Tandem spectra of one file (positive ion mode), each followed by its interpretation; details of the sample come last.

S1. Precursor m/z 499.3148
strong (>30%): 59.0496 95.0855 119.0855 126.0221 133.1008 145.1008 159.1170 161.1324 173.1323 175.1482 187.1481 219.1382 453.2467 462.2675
Small ions: 173.1323 C13H17+, 161.1324 C12H17+, 159.1170 C12H15+, 145.1008 C11H13+, 133.1008 C10H13+, 119.0855 C9H11+, 95.0855 C7H11+, 59.0496 C3H7O+. Tentative formulas, best first: C29H43N2O5+ (score 0.12, explains 91%). Eluted at 4.1 min.

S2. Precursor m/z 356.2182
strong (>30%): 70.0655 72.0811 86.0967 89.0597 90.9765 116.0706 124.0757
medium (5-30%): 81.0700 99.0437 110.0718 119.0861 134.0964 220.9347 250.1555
Small ions: 134.0964 C9H12N+, 119.0861 C9H11+, 116.0706 C5H10NO2+, 89.0597 C4H9O2+, 86.0967 C5H12N+, 81.0700 C6H9+, 72.0811 C4H10N+, 70.0655 C4H8N+. Possible markers: 89.0597 (polyethylene glycol unit), 86.0967 (leucine or isoleucine immonium), 70.0655 (proline immonium). Tentative formulas, best first: C17H30N3O5+ (score 0.26, explains 87%). Eluted at 2.7 min.

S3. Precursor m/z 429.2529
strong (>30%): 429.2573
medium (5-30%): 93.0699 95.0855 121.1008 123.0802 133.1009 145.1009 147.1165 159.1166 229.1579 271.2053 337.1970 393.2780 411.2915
Neutral losses: HCl to 393.2780. Small ions: 159.1166 C12H15+, 147.1165 C11H15+, 145.1009 C11H13+, 133.1009 C10H13+, 121.1008 C9H13+, 95.0855 C7H11+, 93.0699 C7H9+. Eluted at 3.6 min.

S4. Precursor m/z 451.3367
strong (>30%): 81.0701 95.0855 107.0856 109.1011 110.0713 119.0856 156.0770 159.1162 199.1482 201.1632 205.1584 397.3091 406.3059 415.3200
Small ions: 119.0856 C9H11+, 109.1011 C8H13+, 107.0856 C8H11+, 95.0855 C7H11+, 81.0701 C6H9+. Eluted at 3.5 min.

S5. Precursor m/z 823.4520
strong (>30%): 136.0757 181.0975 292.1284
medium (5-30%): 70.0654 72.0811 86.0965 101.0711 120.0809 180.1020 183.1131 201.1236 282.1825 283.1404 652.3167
Small ions: 120.0809 C8H10N+, 101.0711 C4H9N2O+, 86.0965 C5H12N+, 72.0811 C4H10N+, 70.0654 C4H8N+. Possible markers: 86.0965 (leucine or isoleucine immonium), 70.0654 (proline immonium). Eluted at 2.8 min.

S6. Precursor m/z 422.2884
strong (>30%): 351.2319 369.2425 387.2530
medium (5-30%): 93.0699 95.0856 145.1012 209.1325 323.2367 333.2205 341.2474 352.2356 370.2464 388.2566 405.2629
[M+NH4]+ of C24H36O5; a weak lead is 3a-7,12-diketo-cholanic-acid, CC(CCC(=O)O)C1CCC2C3C(=O)CC4CC(O)CCC4(C)C3CC(=O)C12C or something close to it. Likely class: Steroids and steroid derivatives. Eluted at 3.9 min.
Ranked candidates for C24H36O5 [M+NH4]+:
3a-7,12-diketo-cholanic-acid, CC(CCC(=O)O)C1CCC2C3C(=O)CC4CC(O)CCC4(C)C3CC(=O)C12C, p=0.34
3alpha-Hydroxy-1,7-dioxo-5beta-cholan-24-oic Acid, CC(CCC(=O)O)C1CCC2C3C(=O)CC4CC(O)CC(=O)C4(C)C3CCC12C, p=0.05
CC(CCC(=O)O)C1CCC2C3CC(=O)C4CC(=O)CCC4(C)C3CC(O)C12C, p=0.03
none of these, p=0.58
Peaks:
93.0699 C7H9+
95.0856 C7H11+
145.1012 C11H13+
209.1325 C16H17+
323.2367 C23H31O+ loss of CH9NO4
333.2205 C24H29O+ loss of H11NO4
341.2474 C23H33O2+ loss of CH7NO3
351.2319 C24H31O2+ loss of H9NO3
369.2425 C24H33O3+ loss of 2 H2O + NH3
387.2530 C24H35O4+ loss of H2O + NH3
405.2629 C24H37O5+ loss of NH3

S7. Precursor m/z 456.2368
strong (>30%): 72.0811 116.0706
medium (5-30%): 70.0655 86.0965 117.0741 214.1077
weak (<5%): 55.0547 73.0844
Small ions: 116.0706 C5H10NO2+, 86.0965 C5H12N+, 72.0811 C4H10N+, 70.0655 C4H8N+. Possible markers: 70.0655 (proline immonium). Eluted at 3.0 min.

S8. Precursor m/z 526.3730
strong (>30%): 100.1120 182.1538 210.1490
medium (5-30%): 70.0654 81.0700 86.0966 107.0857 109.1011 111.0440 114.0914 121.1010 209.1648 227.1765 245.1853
Small ions: 121.1010 C9H13+, 109.1011 C8H13+, 107.0857 C8H11+, 100.1120 C6H14N+, 86.0966 C5H12N+, 81.0700 C6H9+, 70.0654 C4H8N+. Possible markers: 86.0966 (leucine or isoleucine immonium). Eluted at 3.2 min.

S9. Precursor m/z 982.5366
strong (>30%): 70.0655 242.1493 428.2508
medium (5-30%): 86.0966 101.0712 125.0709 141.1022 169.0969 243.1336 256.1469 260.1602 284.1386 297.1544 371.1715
Small ions: 101.0712 C4H9N2O+, 86.0966 C5H12N+, 70.0655 C4H8N+. Possible markers: 70.0655 (proline immonium). Eluted at 3.1 min.

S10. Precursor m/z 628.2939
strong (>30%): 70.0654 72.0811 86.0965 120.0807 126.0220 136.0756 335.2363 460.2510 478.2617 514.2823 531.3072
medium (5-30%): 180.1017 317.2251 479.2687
Small ions: 120.0807 C8H10N+, 86.0965 C5H12N+, 72.0811 C4H10N+, 70.0654 C4H8N+. Possible markers: 120.0807 (phenylalanine immonium), 86.0965 (leucine or isoleucine immonium), 70.0654 (proline immonium). Eluted at 3.0 min.

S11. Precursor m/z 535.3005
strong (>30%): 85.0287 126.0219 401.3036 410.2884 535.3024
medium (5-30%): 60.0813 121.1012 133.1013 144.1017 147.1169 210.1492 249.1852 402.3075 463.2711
Small ions: 147.1169 C11H15+, 133.1013 C10H13+, 121.1012 C9H13+, 85.0287 C4H5O2+, 60.0813 C3H10N+. Possible markers: 85.0287 (the acylcarnitine marker). Tentative formulas, best first: C28H43N2O8+ (score 0.14, explains 91%). Eluted at 3.6 min.

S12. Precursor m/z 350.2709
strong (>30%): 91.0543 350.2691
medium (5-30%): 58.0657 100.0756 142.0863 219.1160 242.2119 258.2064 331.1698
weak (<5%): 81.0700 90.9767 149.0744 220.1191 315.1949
Tentative formulas, best first: C21H36NO3+ (score 0.59, explains 62%). The first would be C21H35NO3 as [M+H]+. Assuming C21H36NO3+: peaks explained: 258.2064 C14H28NO3+, 242.2119 C14H28NO2+, 142.0863 C7H12NO2+, 100.0756 C5H10NO+, 91.0543 C7H7+, 81.0700 C6H9+, 58.0657 C3H8N+. Eluted at 2.8 min.

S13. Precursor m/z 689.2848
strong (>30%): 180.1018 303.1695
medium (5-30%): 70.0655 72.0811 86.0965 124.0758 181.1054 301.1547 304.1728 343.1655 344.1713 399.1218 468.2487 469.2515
Small ions: 86.0965 C5H12N+, 72.0811 C4H10N+, 70.0655 C4H8N+. Eluted at 3.2 min.

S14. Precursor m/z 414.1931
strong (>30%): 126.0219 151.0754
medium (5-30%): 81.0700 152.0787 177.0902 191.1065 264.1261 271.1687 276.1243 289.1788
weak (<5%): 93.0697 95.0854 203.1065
C20H32NO6S+; most likely C20H31NO6S as [M+H]+. No structure assigned. A better scan would help confirm this. Eluted at 3.4 min.
Ranked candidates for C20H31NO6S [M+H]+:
Cc1c(O)cc2c(c1C)OC(C)(CCCC(C)C(=O)NCCS(=O)(=O)O)CC2 (in silico), p=0.16
none of these, p=0.84
Peaks:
81.0700 C6H9+
93.0697 C7H9+
95.0854 C7H11+
126.0219 C2H8NO3S+
151.0754 C9H11O2+
177.0902 C11H13O2+
191.1065 C12H15O2+
203.1065 C13H15O2+
264.1261 C11H22NO4S+
271.1687 C18H23O2+
289.1788 C18H25O3+

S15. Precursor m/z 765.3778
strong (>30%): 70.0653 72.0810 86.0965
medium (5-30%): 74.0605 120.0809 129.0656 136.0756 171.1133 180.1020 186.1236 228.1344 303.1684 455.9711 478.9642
Small ions: 129.0656 C5H9N2O2+, 120.0809 C8H10N+, 86.0965 C5H12N+, 74.0605 C3H8NO+, 72.0810 C4H10N+, 70.0653 C4H8N+. Possible markers: 86.0965 (leucine or isoleucine immonium), 70.0653 (proline immonium). Eluted at 2.7 min.

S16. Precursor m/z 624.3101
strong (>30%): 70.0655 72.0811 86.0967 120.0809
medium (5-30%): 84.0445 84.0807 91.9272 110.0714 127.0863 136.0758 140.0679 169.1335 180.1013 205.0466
Small ions: 120.0809 C8H10N+, 86.0967 C5H12N+, 84.0807 C5H10N+, 84.0445 C4H6NO+, 72.0811 C4H10N+, 70.0655 C4H8N+. Possible markers: 120.0809 (phenylalanine immonium), 86.0967 (leucine or isoleucine immonium), 84.0445 (glutamate or glutamine fragment). Eluted at 2.8 min.

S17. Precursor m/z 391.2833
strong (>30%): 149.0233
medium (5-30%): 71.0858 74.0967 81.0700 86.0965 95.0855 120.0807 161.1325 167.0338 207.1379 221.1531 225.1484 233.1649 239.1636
Small ions: 161.1325 C12H17+, 120.0807 C8H10N+, 95.0855 C7H11+, 86.0965 C5H12N+, 81.0700 C6H9+, 74.0967 C4H12N+, 71.0858 C5H11+. Possible markers: 120.0807 (phenylalanine immonium), 86.0965 (leucine or isoleucine immonium). Eluted at 3.0 min.

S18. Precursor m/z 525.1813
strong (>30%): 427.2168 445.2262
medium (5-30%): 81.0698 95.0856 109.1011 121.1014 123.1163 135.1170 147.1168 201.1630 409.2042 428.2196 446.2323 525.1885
Neutral losses: SO3 to 445.2262. Small ions: 147.1168 C11H15+, 135.1170 C10H15+, 123.1163 C9H15+, 121.1014 C9H13+, 109.1011 C8H13+, 95.0856 C7H11+, 81.0698 C6H9+. Tentative formulas, best first: C22H37O10S2+ (score 0.16, explains 83%). Eluted at 3.6 min.

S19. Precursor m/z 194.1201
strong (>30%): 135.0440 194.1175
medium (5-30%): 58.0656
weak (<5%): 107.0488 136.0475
C11H16NO2+; most likely C11H15NO2 as [M+H]+. No structure assigned. Eluted at 3.3 min.
Ranked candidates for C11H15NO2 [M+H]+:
Butyl 4-aminobenzoate, CCCCOC(=O)c1ccc(N)cc1, p=0.35
pentyl pyridine-4-carboxylate, CCCCCOC(=O)c1ccncc1, p=0.04
none of these, p=0.61
Peaks:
58.0656 C3H8N+
107.0488 C7H7O+ loss of C4H9NO
135.0440 C8H7O2+ loss of C3H9N
194.1175 C11H16NO2+ precursor

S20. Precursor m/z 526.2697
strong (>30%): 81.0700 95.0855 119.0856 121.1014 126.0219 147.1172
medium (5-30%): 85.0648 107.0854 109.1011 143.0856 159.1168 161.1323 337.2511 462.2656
Small ions: 161.1323 C12H17+, 159.1168 C12H15+, 147.1172 C11H15+, 143.0856 C11H11+, 121.1014 C9H13+, 119.0856 C9H11+, 109.1011 C8H13+, 107.0854 C8H11+, 95.0855 C7H11+, 81.0700 C6H9+. Eluted at 3.5 min.

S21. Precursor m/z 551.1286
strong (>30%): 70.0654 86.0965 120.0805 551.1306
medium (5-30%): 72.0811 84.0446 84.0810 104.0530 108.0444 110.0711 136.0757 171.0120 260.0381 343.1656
Small ions: 120.0805 C8H10N+, 86.0965 C5H12N+, 84.0810 C5H10N+, 84.0446 C4H6NO+, 72.0811 C4H10N+, 70.0654 C4H8N+. Possible markers: 120.0805 (phenylalanine immonium), 86.0965 (leucine or isoleucine immonium), 70.0654 (proline immonium). Eluted at 2.9 min.

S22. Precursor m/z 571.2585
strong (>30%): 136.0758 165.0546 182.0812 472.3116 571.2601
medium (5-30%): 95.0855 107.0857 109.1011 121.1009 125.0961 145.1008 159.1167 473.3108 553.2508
Neutral losses: H2O to 553.2508. Tentative formulas, best first: C37H35N2O4+ (score 0.56, explains 85%). The first would be C37H34N2O4 as [M+H]+. Assuming C37H35N2O4+: main product ions: 553.2508 C37H33N2O3+, 182.0812 C9H12NO3+, 165.0546 C9H9O3+, 159.1167 C12H15+, 145.1008 C11H13+, 136.0758 C8H10NO+, 125.0961 C8H13O+, 121.1009 C9H13+, 109.1011 C8H13+, 107.0857 C8H11+, 95.0855 C7H11+. Eluted at 3.8 min.

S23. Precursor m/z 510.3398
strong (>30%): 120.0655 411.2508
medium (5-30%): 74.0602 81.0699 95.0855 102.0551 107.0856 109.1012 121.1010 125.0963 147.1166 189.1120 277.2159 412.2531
C28H48NO7+; most likely C28H47NO7 as [M+H]+. No structure assigned. Likely class: Steroids and steroid derivatives. Eluted at 3.5 min.
Ranked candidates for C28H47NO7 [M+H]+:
Thr-bMCA, CC(O)C(NC(=O)CCC(C)C1CCC2C3C(O)C(O)C4CC(O)CCC4(C)C3CCC12C)C(=O)O (in silico), p=0.08
Thr-CA, CC(O)C(NC(=O)CCC(C)C1CCC2C3C(O)CC4CC(O)CCC4(C)C3CC(O)C12C)C(=O)O, p=0.05
none of these, p=0.87
Peaks:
74.0602 C3H8NO+
81.0699 C6H9+
95.0855 C7H11+
102.0551 C4H8NO2+
107.0856 C8H11+
109.1012 C8H13+
120.0655 C4H10NO3+
121.1010 C9H13+
125.0963 C8H13O+
147.1166 C11H15+
189.1120 C9H17O4+
277.2159 C18H29O2+
411.2508 C26H35O4+ loss of C2H13NO3

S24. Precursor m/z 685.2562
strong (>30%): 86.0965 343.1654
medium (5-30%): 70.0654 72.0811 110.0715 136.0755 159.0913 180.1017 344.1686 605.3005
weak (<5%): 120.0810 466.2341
Neutral losses: SO3 to 605.3005. Small ions: 159.0913 C10H11N2+, 86.0965 C5H12N+, 72.0811 C4H10N+, 70.0654 C4H8N+. Possible markers: 86.0965 (leucine or isoleucine immonium), 70.0654 (proline immonium). Eluted at 2.9 min.

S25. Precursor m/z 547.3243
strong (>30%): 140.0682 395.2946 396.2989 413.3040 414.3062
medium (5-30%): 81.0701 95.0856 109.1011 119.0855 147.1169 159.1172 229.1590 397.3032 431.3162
Tentative composition C31H47O8+. Eluted at 4.2 min.
Peaks:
81.0701 C6H9+
95.0856 C7H11+
109.1011 C8H13+
119.0855 C9H11+
147.1169 C11H15+
159.1172 C12H15+
229.1590 C16H21O+
395.2946 C27H39O2+
413.3040 C27H41O3+
431.3162 C27H43O4+

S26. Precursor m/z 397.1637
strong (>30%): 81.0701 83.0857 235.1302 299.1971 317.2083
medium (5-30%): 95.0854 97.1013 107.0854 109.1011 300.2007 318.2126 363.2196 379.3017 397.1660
C18H30NaO6S+; most likely C18H30O6S as [M+Na]+. No structure assigned. Eluted at 3.8 min.
Peaks:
81.0701 C6H9+
83.0857 C6H11+
95.0854 C7H11+
97.1013 C7H13+
107.0854 C8H11+
109.1011 C8H13+
235.1302 C12H20NaO3+
299.1971 C18H28NaO2+ loss of H2O4S
317.2083 C18H30NaO3+ loss of SO3
397.1660 C18H30NaO6S+ precursor

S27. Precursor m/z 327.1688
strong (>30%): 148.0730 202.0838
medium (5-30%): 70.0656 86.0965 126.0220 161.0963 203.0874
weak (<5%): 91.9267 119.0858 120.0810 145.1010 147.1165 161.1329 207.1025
Tentative composition C17H24N2NaO3+. Eluted at 2.8 min.
Peaks:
70.0656 C4H8N+
86.0965 C5H12N+
119.0858 C9H11+
120.0810 C8H10N+
145.1010 C11H13+
147.1165 C11H15+
148.0730 C7H11NNaO+
161.0963 C11H13O+
161.1329 C12H17+
202.0838 C10H13NNaO2+
207.1025 C12H15O3+

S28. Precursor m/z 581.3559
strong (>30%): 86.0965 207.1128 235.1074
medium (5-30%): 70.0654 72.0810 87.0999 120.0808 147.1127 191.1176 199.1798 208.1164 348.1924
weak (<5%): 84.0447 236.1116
Small ions: 120.0808 C8H10N+, 86.0965 C5H12N+, 72.0810 C4H10N+, 70.0654 C4H8N+. Possible markers: 120.0808 (phenylalanine immonium), 86.0965 (leucine or isoleucine immonium), 70.0654 (proline immonium). Eluted at 2.7 min.

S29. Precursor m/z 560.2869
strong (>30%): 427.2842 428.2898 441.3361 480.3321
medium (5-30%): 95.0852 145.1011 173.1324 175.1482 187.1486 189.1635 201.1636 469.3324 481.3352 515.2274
Neutral losses: C2H7N to 515.2274, SO3 to 480.3321. Small ions: 173.1324 C13H17+, 145.1011 C11H13+, 95.0852 C7H11+. Eluted at 4.0 min.

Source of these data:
Organism or sample type: Mus musculus
Instrument: Q Exactive
Preparation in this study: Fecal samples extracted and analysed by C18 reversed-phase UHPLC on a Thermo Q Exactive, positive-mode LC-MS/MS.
Sample: latitude and longitude as deposited: 42.06 N, 87.67 W; time: before sleep disruption; medium: high-fat diet; method: C18 RP UHPLC, Q Exactive, positive mode; treatment: sleep disruption; material: feces; strain: C57BL/6N
Project: ONR MouseStudy
Keywords: Sleep Disruption
MassIVE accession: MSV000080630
